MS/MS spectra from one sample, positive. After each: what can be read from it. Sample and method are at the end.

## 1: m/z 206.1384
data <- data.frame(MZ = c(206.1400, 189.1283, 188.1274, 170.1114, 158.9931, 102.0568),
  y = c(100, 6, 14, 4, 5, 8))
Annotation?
Composition C9H20NO4+; not identified further. This scan alone may not settle the call. Elutes at 2.3 min.

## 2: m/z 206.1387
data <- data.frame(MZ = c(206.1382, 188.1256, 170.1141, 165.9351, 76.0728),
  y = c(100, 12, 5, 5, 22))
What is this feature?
Tentative composition C9H20NO4+. Elutes at 2.7 min.

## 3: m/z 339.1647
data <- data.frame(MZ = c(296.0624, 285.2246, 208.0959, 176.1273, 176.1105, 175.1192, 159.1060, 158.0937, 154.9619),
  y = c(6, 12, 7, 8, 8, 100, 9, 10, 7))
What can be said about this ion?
Tentative composition C15H23N4O5+. (p = 0.58). Elutes at 1.4 min.
Annotated peaks: m/z 175.1192 C6H15N4O2+ | m/z 176.1273 C8H18NO3+ | m/z 208.0959 C11H14NO3+
Chance of each structure for C15H22N4O5 [M+H]+: N=C(N)NCCCC(NC(Cc1ccc(O)cc1)C(=O)O)C(=O)O, p=0.30 | something else, p=0.70

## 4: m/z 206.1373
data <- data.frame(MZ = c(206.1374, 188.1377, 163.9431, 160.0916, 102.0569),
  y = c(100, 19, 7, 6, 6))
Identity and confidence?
Composition C9H20NO4+; not identified further. This scan alone may not settle the call. Elutes at 2.3 min.

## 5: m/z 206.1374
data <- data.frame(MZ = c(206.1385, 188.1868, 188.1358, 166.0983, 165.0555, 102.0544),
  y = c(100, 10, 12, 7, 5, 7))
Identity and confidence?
Composition C9H20NO4+; not identified further. This scan alone may not settle the call. Elutes at 2.8 min.

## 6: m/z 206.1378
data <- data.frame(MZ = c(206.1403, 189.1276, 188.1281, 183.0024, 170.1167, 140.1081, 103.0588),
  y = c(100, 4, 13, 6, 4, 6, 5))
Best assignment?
Likely formula C9H19NO4 ([M+H]+, ion C9H20NO4+). (p = 0.88). Elutes at 2.7 min.
Annotated peaks: m/z 140.1081 C8H14NO+ (CH6O3 lost) | m/z 170.1167 C9H16NO2+ (2 H2O lost) | m/z 188.1281 C9H18NO3+ (H2O lost) | m/z 206.1403 C9H20NO4+ precursor
Chance of each structure for C9H19NO4 [M+H]+: Dexpanthenol, CC(C)(CO)C(O)C(=O)NCCCO, p=0.38 | 2-(hydroxymethyl)-6-propylpiperidine-3,4,5-triol, CCCC1NC(CO)C(O)C(O)C1O, p=0.07 | CCCC(O)C1NC(CO)C(O)C1O, p=0.03 | something else, p=0.52

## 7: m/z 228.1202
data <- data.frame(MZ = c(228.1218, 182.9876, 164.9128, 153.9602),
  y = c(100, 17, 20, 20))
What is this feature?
Tentative composition C11H18NO4+. This scan alone may not settle the call. Elutes at 2.1 min.

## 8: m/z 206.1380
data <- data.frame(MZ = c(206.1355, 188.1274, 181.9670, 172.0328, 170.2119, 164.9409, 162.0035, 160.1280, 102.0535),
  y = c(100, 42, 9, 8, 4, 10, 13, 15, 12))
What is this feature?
Neutral losses: H2O to 188.1274. Low-mass fragments fit 102.0535 C4H8NO2+. Elutes at 2.5 min.

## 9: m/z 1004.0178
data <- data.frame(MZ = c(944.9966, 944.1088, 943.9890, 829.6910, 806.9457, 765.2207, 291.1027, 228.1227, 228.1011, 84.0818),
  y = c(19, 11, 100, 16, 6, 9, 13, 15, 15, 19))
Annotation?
Neutral losses: C2H4O2 to 943.9890. Low-mass fragments fit 84.0818 C5H10N+. Possible markers: 84.0818 (lysine or pipecolate immonium). Elutes at 2.2 min.

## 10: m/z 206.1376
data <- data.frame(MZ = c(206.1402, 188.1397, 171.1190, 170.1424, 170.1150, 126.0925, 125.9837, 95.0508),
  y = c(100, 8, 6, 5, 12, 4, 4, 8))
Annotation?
Composition C9H20NO4+; not identified further. This scan alone may not settle the call. Elutes at 2.8 min.

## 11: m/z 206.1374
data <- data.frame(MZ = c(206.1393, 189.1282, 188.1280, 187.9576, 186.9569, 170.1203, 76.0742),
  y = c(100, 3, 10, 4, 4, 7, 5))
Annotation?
Composition C9H20NO4+; not identified further. This scan alone may not settle the call. Elutes at 1.9 min.

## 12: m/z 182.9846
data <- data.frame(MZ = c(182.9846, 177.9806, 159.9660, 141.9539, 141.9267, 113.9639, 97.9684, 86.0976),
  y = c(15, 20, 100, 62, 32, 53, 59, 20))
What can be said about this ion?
Likely inorganic or metal-containing ion. (p = 0.80). Elutes at 0.8 min.

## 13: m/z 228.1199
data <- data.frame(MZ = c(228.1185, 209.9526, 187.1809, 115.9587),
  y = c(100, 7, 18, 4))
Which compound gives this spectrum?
Composition C9H19NNaO4+; not identified further. Another ion of the same compound would help confirm this. Elutes at 1.4 min.

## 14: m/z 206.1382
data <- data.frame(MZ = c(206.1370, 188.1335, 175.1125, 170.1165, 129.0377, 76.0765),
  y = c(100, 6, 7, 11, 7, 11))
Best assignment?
[M+H]+ of C9H19NO4; probably Dexpanthenol, CC(C)(CO)C(O)C(=O)NCCCO or a near isomer. (p = 0.83). Elutes at 2.4 min.
Annotated peaks: m/z 76.0765 C3H10NO+ | m/z 170.1165 C9H16NO2+ (2 H2O lost) | m/z 206.1370 C9H20NO4+ precursor
Chance of each structure for C9H19NO4 [M+H]+: Dexpanthenol, CC(C)(CO)C(O)C(=O)NCCCO, p=0.48 | something else, p=0.52

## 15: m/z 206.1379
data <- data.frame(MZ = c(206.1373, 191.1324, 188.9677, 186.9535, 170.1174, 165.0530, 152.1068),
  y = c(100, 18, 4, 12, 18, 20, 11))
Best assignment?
Composition C9H20NO4+; not identified further. This scan alone may not settle the call. Elutes at 1.4 min.

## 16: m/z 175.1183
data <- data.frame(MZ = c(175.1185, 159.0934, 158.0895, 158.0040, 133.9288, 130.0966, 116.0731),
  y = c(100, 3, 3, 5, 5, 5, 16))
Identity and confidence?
Composition C6H15N4O2+; not identified further. Elutes at 2.5 min.

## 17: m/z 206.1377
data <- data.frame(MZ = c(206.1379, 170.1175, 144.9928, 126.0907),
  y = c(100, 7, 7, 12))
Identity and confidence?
Tentative composition C9H20NO4+. (p = 0.56). Elutes at 2.2 min.
Annotated peaks: m/z 126.0907 C7H12NO+ (C2H8O3 lost) | m/z 170.1175 C9H16NO2+ (2 H2O lost) | m/z 206.1379 C9H20NO4+ precursor
Chance of each structure for C9H19NO4 [M+H]+: Dexpanthenol, CC(C)(CO)C(O)C(=O)NCCCO, p=0.11 | something else, p=0.89

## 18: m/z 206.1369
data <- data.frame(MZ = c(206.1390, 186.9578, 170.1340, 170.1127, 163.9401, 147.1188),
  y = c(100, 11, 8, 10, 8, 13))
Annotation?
Tentative composition C9H20NO4+. This scan alone may not settle the call. Elutes at 1.9 min.

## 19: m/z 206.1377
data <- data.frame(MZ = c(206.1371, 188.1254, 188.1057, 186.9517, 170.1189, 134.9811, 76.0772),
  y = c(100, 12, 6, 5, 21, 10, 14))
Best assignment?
[M+H]+ of C9H19NO4; best candidate, uncertain: Dexpanthenol, CC(C)(CO)C(O)C(=O)NCCCO. (p = 0.64). Elutes at 1.8 min.
Annotated peaks: m/z 76.0772 C3H10NO+ | m/z 170.1189 C9H16NO2+ (2 H2O lost) | m/z 206.1371 C9H20NO4+ precursor
Chance of each structure for C9H19NO4 [M+H]+: Dexpanthenol, CC(C)(CO)C(O)C(=O)NCCCO, p=0.64 | CC(O)CNC(=O)C(O)C(C)(C)CO (in silico), p=0.06 | something else, p=0.30

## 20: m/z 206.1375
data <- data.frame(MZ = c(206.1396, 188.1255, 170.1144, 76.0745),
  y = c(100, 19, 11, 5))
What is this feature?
Composition C9H20NO4+; not identified further. This scan alone may not settle the call. Elutes at 2.4 min.

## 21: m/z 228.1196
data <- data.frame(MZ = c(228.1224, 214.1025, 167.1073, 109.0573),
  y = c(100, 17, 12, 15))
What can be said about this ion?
Composition C9H19NNaO4+; not identified further. Another ion of the same compound would help confirm this. Elutes at 2.6 min.

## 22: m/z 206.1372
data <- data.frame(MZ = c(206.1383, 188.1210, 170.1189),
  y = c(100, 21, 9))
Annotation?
Tentative composition C9H20NO4+. Elutes at 2.7 min.

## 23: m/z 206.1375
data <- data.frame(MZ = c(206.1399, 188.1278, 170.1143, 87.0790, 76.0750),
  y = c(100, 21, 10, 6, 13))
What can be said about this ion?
[M+H]+ of C9H19NO4; best candidate, uncertain: Dexpanthenol, CC(C)(CO)C(O)C(=O)NCCCO. (p = 0.58). Elutes at 2.7 min.
Annotated peaks: m/z 76.0750 C3H10NO+ | m/z 87.0790 C5H11O+ | m/z 188.1278 C9H18NO3+ (H2O lost) | m/z 206.1399 C9H20NO4+ precursor
Chance of each structure for C9H19NO4 [M+H]+: Dexpanthenol, CC(C)(CO)C(O)C(=O)NCCCO, p=0.58 | CC(O)CNC(=O)C(O)C(C)(C)CO (in silico), p=0.04 | something else, p=0.38

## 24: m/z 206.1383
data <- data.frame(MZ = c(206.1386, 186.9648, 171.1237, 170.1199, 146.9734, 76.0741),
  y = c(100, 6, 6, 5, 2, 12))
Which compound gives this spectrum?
[M+H]+ of C9H19NO4, probably Dexpanthenol, CC(C)(CO)C(O)C(=O)NCCCO. (p = 0.72). Elutes at 2.4 min.
Annotated peaks: m/z 76.0741 C3H10NO+ | m/z 206.1386 C9H20NO4+ precursor
Chance of each structure for C9H19NO4 [M+H]+: Dexpanthenol, CC(C)(CO)C(O)C(=O)NCCCO, p=0.72 | something else, p=0.28

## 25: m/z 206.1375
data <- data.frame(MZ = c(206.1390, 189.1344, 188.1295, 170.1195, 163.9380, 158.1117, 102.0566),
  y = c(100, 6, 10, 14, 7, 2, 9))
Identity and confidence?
[M+H]+ of C9H19NO4, probably Dexpanthenol, CC(C)(CO)C(O)C(=O)NCCCO. Class: Fatty Acyls. (p = 0.89). Elutes at 2.7 min.
Annotated peaks: m/z 102.0566 C4H8NO2+ | m/z 188.1295 C9H18NO3+ (H2O lost) | m/z 206.1390 C9H20NO4+ precursor
Chance of each structure for C9H19NO4 [M+H]+: Dexpanthenol, CC(C)(CO)C(O)C(=O)NCCCO, p=0.89 | something else, p=0.11

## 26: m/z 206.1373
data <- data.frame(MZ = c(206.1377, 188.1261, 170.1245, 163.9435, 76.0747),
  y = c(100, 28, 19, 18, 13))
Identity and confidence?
[M+H]+ of C9H19NO4; probably Dexpanthenol, CC(C)(CO)C(O)C(=O)NCCCO or a near isomer. (p = 0.83). Elutes at 2.0 min.
Annotated peaks: m/z 76.0747 C3H10NO+ | m/z 188.1261 C9H18NO3+ (H2O lost) | m/z 206.1377 C9H20NO4+ precursor
Chance of each structure for C9H19NO4 [M+H]+: Dexpanthenol, CC(C)(CO)C(O)C(=O)NCCCO, p=0.48 | something else, p=0.52

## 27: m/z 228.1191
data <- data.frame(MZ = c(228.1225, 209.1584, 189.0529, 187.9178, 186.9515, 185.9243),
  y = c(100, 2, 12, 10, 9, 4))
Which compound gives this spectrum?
Composition C9H19NNaO4+; not identified further. Another ion of the same compound would help confirm this. Elutes at 2.4 min.

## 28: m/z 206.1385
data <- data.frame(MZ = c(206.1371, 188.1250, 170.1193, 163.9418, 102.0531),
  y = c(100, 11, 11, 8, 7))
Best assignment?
[M+H]+ of C9H19NO4; a weak lead is Dexpanthenol, CC(C)(CO)C(O)C(=O)NCCCO or something close to it. Elutes at 2.3 min.

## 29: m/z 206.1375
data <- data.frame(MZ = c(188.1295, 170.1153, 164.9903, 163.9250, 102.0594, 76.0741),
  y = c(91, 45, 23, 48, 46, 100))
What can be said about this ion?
Neutral losses: 2 H2O to 170.1153. Low-mass fragments fit 76.0741 C3H10NO+. Elutes at 2.6 min.

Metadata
Mass spectrometer: maXis
Preparation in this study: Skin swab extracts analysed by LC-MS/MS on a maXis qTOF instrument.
Material: Jergens body product (lotion)
Run type: standard
Project: skin swabs
